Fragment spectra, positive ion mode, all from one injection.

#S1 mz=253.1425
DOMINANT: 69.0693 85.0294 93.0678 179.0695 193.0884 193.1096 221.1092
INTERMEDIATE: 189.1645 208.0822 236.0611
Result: Tentative composition C14H21O4+. Much of the strong signal is not assigned to this ion.

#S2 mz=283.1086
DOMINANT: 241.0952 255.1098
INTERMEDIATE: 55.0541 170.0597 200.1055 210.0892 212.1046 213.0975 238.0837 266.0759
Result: Small ions: 55.0541 C4H7+. Formula: undetermined. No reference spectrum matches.

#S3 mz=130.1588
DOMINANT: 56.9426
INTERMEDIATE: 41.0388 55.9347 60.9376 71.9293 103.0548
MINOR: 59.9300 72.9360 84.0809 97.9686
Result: Tentative composition C8H20N+. This spectrum alone may not be enough to confirm it. Much of the strong signal is not assigned to this ion.

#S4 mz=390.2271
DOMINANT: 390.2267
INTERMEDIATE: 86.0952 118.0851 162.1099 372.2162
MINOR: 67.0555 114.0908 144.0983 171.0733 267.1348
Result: Neutral losses: H2O to 372.2162. Small ions: 118.0851 C5H12NO2+, 86.0952 C5H12N+. Formula: undetermined. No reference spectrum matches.

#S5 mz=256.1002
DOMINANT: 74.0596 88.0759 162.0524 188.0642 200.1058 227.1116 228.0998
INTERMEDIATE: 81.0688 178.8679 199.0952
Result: Small ions: 88.0759 C4H10NO+, 74.0596 C3H8NO+. Formula: undetermined. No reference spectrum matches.

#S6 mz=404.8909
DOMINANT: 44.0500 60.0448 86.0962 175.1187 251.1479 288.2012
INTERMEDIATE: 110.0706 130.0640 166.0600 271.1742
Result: Small ions: 86.0962 C5H12N+, 60.0448 C2H6NO+, 44.0500 C2H6N+. Formula: undetermined. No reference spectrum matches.

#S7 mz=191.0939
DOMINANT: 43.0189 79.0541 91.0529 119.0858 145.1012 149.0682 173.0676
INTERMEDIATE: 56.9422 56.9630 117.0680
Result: Small ions: 145.1012 C11H13+, 119.0858 C9H11+, 43.0189 C2H3O+. Formula: undetermined. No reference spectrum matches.

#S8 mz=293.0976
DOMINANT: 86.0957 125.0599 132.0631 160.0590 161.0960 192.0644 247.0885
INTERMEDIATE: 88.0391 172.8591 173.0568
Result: Small ions: 88.0391 C3H6NO2+, 86.0957 C5H12N+. Formula: undetermined. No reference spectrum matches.

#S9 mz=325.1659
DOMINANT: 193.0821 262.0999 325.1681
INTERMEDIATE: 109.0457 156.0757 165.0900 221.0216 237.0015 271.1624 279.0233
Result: Formula: undetermined. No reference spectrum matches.

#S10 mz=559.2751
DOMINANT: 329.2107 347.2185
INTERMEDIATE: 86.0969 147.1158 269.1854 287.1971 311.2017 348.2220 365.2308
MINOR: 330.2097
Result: Small ions: 86.0969 C5H12N+. Formula: undetermined. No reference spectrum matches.

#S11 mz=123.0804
DOMINANT: 55.0532 [C4H7+ loss of C4H4O] 55.9341 81.0700 [C6H9+ loss of C2H2O] 81.9361 123.0792
INTERMEDIATE: 41.0385 [C3H5+ loss of C5H6O] 43.0539 [C3H7+ loss of C5H4O] 67.0546 [C5H7+ loss of C3H4O] 77.0376 [C6H5+ loss of C2H6O] 108.0556
Result: C8H11O+; most likely C8H10O as [M+H]+. No structure assigned.

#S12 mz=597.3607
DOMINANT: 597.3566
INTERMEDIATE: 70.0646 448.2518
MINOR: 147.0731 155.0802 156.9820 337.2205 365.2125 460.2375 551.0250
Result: Small ions: 70.0646 C4H8N+. Formula: undetermined. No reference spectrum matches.

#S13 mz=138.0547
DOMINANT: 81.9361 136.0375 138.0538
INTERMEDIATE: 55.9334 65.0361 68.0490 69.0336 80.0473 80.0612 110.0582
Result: Tentative composition C7H8NO2+. This scan alone may not settle the call. Much of the strong signal is not assigned to this ion.

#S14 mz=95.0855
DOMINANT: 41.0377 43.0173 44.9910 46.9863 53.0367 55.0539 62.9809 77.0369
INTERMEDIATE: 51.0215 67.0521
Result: Tentative composition C7H11+. This spectrum alone may not be enough to confirm it. Much of the strong signal is not assigned to this ion.

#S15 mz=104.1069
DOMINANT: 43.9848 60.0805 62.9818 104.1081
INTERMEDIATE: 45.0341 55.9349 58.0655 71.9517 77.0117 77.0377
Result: Likely Choline, C[N+](C)(C)CCO (C5H14NO, [M]+). Much of the strong signal is not assigned to this ion.

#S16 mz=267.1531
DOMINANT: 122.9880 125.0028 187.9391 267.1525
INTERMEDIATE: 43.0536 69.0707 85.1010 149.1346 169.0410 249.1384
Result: Small ions: 85.1010 C6H13+, 69.0707 C5H9+, 43.0536 C3H7+. Formula: undetermined. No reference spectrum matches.

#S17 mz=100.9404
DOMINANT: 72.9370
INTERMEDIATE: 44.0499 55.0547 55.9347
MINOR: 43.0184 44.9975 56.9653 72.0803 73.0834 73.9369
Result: Reads as inorganic or metal-containing ion.

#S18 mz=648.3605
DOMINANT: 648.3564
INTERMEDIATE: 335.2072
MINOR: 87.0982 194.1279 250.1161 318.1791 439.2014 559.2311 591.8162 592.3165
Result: Formula: undetermined. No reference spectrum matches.

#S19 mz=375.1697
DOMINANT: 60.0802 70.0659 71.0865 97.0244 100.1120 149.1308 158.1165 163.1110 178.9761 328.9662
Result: Small ions: 100.1120 C6H14N+, 71.0865 C5H11+, 70.0659 C4H8N+, 60.0802 C3H10N+. Formula: undetermined. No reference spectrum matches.

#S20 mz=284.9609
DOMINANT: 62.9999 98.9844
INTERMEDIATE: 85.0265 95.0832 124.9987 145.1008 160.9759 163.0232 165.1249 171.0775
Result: Tentatively Tris(2-chloroethyl) phosphate, O=P(OCCCl)(OCCCl)OCCCl (C6H12Cl3O4P, [M+H]+). Class: Organic phosphoric acids and derivatives.
Ranked candidates for C6H12Cl3O4P [M+H]+: Tris(2-chloroethyl) phosphate, O=P(OCCCl)(OCCCl)OCCCl, p=0.62 | none of these, p=0.38

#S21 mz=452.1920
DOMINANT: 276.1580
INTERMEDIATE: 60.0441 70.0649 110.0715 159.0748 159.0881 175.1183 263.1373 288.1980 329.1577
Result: Neutral losses: C6H8O6 to 276.1580. Small ions: 70.0649 C4H8N+, 60.0441 C2H6NO+. Formula: undetermined. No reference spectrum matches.

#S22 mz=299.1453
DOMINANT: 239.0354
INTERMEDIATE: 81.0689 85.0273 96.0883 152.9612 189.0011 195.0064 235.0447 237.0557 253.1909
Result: Formula: undetermined. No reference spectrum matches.

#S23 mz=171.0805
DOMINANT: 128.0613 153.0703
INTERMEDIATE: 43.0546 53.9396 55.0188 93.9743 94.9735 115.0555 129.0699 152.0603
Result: C12H11O+; most likely C12H10O as [M+H]+. No structure assigned.

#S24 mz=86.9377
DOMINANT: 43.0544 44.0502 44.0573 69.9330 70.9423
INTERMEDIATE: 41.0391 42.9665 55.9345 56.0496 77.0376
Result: Formula: undetermined. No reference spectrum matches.

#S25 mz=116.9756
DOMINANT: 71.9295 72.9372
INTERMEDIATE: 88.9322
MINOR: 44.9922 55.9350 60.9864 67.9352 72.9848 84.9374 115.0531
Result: Reads as inorganic or metal-containing ion.

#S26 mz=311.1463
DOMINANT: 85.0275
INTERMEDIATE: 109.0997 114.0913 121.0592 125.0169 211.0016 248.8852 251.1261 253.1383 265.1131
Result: Neutral losses: C2H4O2 to 251.1261. Formula: undetermined. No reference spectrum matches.

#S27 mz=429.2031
DOMINANT: 207.0902 [C14H11N2+]
INTERMEDIATE: 64.9783 70.0644 [C4H8N+] 177.0308 235.0975 [C14H11N4+ loss of C10H14N2O2] 328.1909 388.0427
MINOR: 153.0653 [C7H9N2O2+] 389.0539 429.2006 [C24H25N6O2+ (precursor)]
Result: Tentative composition C24H25N6O2+.

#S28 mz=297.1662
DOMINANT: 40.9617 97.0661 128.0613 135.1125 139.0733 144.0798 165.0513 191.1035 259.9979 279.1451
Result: Neutral losses: C6H10O5 to 135.1125. Formula: undetermined. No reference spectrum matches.

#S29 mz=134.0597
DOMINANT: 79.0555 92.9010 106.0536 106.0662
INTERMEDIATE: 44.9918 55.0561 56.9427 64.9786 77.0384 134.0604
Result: C8H8NO+; most likely C8H7NO as [M+H]+. No structure assigned. Much of the strong signal is not assigned to this ion.

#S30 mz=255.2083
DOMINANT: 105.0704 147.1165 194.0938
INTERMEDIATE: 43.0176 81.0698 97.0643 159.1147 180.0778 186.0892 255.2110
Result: Small ions: 147.1165 C11H15+, 105.0704 C8H9+, 81.0698 C6H9+, 43.0176 C2H3O+. Formula: undetermined. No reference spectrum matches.

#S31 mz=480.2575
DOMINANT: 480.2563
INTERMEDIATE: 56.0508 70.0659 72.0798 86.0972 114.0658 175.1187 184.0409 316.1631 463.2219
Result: Small ions: 86.0972 C5H12N+, 72.0798 C4H10N+, 70.0659 C4H8N+. Formula: undetermined. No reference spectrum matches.

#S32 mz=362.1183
DOMINANT: 149.0706 [C8H9N2O+] 150.0903 [C9H12NO+]
INTERMEDIATE: 95.0726 120.0810 [C8H10N+] 159.1155 [C12H15+] 168.1013 [C9H14NO2+ loss of C8H6N2O2S] 184.0958 [C9H14NO3+ loss of C8H6N2OS] 195.0219 231.0321
MINOR: 179.0245
Result: Tentatively Omeprazole sulfone, COc1ccc2nc(S(=O)(=O)Cc3ncc(C)c(OC)c3C)[nH]c2c1 (C17H19N3O4S, [M+H]+). Class: Benzimidazoles.
Ranked candidates for C17H19N3O4S [M+H]+: Omeprazole sulfone, COc1ccc2nc(S(=O)(=O)Cc3ncc(C)c(OC)c3C)[nH]c2c1, p=0.62 | COc1ccc2nc([S+]([O-])Cc3c(C)c(OC)c(C)c[n+]3[O-])[nH]c2c1, p=0.09 | none of these, p=0.29

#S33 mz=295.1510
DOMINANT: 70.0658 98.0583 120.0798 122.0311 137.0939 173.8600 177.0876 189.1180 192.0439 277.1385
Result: Small ions: 70.0658 C4H8N+. Formula: undetermined. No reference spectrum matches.

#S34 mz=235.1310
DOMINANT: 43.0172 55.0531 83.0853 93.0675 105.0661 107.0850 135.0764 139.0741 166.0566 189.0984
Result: Small ions: 107.0850 C8H11+, 83.0853 C6H11+, 55.0531 C4H7+, 43.0172 C2H3O+. Ranked ion formulas (unconfirmed): C14H19O3+, score 0.18. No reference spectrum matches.

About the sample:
Sample origin: Homo sapiens
Acquired on: 6545 Q-TOF LC/MS
Project: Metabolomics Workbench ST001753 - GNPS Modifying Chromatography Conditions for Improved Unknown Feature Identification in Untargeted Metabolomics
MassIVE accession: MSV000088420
